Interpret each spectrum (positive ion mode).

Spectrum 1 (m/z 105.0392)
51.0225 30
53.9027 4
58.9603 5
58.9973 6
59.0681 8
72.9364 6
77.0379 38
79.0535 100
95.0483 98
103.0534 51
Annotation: Not annotated. Eluted at 15.2 min.

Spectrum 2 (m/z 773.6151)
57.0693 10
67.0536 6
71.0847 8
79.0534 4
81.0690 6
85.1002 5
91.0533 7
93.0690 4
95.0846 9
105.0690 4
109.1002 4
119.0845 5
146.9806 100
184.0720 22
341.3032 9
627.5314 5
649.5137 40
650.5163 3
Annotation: Ion formula probably C43H86N2O7P+. This ion alone may not settle the call. Eluted at 15.2 min.

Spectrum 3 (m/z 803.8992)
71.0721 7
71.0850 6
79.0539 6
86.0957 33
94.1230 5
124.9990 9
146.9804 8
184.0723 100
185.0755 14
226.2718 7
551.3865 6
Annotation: By mass alone: 86.0957 C5H12N+, 79.0539 C6H7+, 71.0850 C5H11+. Eluted at 15.2 min.

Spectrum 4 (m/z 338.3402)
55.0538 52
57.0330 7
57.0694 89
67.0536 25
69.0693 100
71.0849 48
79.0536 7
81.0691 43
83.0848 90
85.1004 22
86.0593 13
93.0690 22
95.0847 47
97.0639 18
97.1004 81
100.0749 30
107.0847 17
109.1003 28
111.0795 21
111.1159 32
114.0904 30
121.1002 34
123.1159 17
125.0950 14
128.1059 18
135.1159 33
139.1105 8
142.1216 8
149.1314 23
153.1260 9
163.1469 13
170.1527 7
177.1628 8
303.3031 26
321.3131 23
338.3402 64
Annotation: Losses from the precursor: NH3 to 321.3131, H2O + NH3 to 303.3031. Assigned ions: 97.1004 C7H13+, 83.0848 C6H11+, 71.0849 C5H11+, 69.0693 C5H9+, 57.0694 C4H9+, 55.0538 C4H7+. Likely formula C22H43NO ([M+H]+, ion C22H44NO+). Class: Fatty Acyls. (p = 0.93). Eluted at 15.2 min.

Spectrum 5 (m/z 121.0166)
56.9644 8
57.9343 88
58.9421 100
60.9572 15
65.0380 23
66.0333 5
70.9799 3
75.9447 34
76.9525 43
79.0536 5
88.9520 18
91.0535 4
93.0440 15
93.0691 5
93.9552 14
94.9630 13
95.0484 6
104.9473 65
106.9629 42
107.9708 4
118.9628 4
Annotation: Reads as inorganic or metal-containing ion. (p = 0.80). Eluted at 15.2 min.

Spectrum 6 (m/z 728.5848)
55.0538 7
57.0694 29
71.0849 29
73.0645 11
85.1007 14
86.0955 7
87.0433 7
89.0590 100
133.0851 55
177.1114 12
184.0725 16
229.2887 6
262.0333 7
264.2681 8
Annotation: Fragments: 85.1007 C6H13+, 73.0645 C4H9O+, 71.0849 C5H11+, 57.0694 C4H9+. Tentatively CCCCCCCCCCCCCCCCCCOCCOCCOCCOCCOCCOCCOCCOCCOCCOCCO or a related isomer (C38H78O11, [M+NH4]+). (p = 0.67). Eluted at 15.2 min.
Ranked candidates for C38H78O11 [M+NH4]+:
- CCCCCCCCCCCCCCCCCCOCCOCCOCCOCCOCCOCCOCCOCCOCCOCCO: 0.67
- something else: 0.33

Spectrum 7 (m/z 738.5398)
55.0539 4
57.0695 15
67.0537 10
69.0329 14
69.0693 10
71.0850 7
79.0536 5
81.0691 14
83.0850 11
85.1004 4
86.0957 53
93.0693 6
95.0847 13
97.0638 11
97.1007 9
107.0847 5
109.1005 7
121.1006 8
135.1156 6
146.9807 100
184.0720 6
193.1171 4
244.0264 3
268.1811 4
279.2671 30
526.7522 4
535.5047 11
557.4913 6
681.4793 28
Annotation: Peaks explained: 681.4793 C37H71NaO7P+, 279.2671 C19H35O+, 146.9807 C2H5NaO4P+, 86.0957 C5H12N+. Ion formula probably C40H78NNaO7P+. (p = 0.52). Eluted at 15.2 min.

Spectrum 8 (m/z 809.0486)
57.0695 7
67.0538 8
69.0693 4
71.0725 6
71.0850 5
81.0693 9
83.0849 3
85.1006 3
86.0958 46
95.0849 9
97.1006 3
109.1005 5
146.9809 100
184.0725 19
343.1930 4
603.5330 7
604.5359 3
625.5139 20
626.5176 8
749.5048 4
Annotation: By mass alone: 95.0849 C7H11+, 86.0958 C5H12N+, 81.0693 C6H9+. Eluted at 15.2 min.

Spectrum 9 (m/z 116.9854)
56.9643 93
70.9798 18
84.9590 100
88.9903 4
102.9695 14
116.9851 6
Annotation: Reads as inorganic or metal-containing ion. (p = 0.80). Eluted at 15.2 min.

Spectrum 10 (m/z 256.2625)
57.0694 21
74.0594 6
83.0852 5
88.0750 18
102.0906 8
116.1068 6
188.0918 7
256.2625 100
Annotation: Assigned ions: 102.0906 C5H12NO+, 88.0750 C4H10NO+, 57.0694 C4H9+. Likely Palmitamide, CCCCCCCCCCCCCCCC(N)=O or a close isomer (C16H33NO, [M+H]+). (p = 0.84). Eluted at 15.3 min.
Ranked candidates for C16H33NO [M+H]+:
- Palmitamide, CCCCCCCCCCCCCCCC(N)=O: 0.84
- something else: 0.16

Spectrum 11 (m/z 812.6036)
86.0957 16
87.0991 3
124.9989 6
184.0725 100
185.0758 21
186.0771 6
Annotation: Likely the lipid PC 38:4 (C46H84NO8P, [M+H]+). The selected precursor is its M+2 isotope peak. (p = 0.75). Eluted at 15.3 min.

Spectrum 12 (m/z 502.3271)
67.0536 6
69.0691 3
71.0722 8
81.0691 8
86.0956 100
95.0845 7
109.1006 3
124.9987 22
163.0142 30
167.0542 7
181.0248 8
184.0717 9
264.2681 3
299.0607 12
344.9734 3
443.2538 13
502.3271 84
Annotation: Main product ions: 443.2538 C23H40O6P+, 163.0142 C5H8O4P+, 124.9987 C2H6O4P+, 86.0956 C5H12N+. Likely formula C26H48NO6P ([M+H]+, ion C26H49NO6P+). Class: Glycerophospholipids. (p = 0.72). Eluted at 15.4 min.

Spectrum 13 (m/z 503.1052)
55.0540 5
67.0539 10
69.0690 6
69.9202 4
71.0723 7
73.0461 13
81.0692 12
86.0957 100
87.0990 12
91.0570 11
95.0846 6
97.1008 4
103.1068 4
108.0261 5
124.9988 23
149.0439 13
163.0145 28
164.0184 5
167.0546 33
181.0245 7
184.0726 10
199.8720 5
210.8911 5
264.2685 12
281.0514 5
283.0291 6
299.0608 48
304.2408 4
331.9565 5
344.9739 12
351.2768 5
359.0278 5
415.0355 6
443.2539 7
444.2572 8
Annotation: Reads as metal adduct ion. (p = 0.77). Eluted at 15.4 min.

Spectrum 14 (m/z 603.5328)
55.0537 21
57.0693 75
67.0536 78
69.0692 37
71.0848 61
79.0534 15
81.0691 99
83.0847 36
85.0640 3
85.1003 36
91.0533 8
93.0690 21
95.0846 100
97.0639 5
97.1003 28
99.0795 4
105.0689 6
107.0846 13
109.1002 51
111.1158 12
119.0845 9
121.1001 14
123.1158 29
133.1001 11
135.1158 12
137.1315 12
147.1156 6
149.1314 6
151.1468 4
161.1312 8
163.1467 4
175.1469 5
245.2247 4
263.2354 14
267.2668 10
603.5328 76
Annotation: Peaks explained: 95.0846 C7H11+, 81.0691 C6H9+, 67.0536 C5H7+. Likely formula C39H72O5 ([M+H-H2O]+, ion C39H71O4+). Class: Glycerolipids. (p = 0.90). Eluted at 15.4 min.

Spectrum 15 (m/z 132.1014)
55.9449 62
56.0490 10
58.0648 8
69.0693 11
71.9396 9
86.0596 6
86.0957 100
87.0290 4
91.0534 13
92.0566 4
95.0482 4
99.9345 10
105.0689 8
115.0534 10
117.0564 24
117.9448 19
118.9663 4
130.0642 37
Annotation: Losses from the precursor: CH2O2 to 86.0957. Peaks explained: 86.0957 C5H12N+, 69.0693 C5H9+, 58.0648 C3H8N+, 56.0490 C3H6N+. Likely formula C6H13NO2 ([M+H]+, ion C6H14NO2+). Eluted at 15.4 min.

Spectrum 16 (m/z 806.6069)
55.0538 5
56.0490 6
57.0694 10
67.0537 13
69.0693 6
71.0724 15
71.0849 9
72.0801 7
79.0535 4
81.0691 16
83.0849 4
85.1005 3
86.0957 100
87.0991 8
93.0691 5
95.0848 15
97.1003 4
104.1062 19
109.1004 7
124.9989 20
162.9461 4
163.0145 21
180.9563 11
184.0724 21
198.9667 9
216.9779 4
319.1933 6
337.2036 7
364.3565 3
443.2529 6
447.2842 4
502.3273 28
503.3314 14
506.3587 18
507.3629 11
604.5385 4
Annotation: By mass alone: 104.1062 C5H14NO+, 86.0957 C5H12N+, 81.0691 C6H9+. Possible markers: 104.1062 (choline). Eluted at 15.4 min.

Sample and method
Organism or sample type: Homo sapiens
Acquired on: Orbitrap Fusion Lumos
Study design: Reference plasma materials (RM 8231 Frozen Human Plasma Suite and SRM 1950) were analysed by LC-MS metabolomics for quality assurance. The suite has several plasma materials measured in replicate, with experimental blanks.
Group: suite 1 material B
Extract: cold ethanol protein precipitation
Method: C18 HSS T3, positive mode
Material: plasma (NIST RM 8231 suite)
Title: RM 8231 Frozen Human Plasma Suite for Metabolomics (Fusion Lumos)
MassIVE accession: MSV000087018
